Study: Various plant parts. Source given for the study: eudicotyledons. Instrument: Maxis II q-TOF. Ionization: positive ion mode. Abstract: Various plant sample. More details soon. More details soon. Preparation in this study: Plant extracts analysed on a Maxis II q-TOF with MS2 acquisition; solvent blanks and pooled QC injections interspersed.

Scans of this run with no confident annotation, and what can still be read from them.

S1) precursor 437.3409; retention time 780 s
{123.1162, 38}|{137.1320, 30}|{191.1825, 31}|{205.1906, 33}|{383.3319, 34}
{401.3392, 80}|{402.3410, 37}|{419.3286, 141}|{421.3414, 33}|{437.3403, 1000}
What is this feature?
Tentative composition C30H45O2+.

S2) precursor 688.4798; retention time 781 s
{109.0997, 209}|{147.1162, 125} C11H15+|{187.1463, 134}|{189.1621, 146}|{191.1802, 141}
{203.1801, 189}|{407.3632, 136}|{423.3607, 213}|{441.3716, 1000}|{442.3745, 363}
Which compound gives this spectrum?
Tentative composition C38H67NNaO8+. Another ion of the same compound would help confirm this. (p = 0.63)

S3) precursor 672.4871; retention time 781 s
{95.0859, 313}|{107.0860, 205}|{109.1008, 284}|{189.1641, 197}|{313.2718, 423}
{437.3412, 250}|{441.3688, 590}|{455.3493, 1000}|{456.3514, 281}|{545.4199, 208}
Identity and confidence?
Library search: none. Formula candidates: C40H66NO7+ (score 0.13, explains 96%). By mass alone: 107.0860 C8H11+, 95.0859 C7H11+.
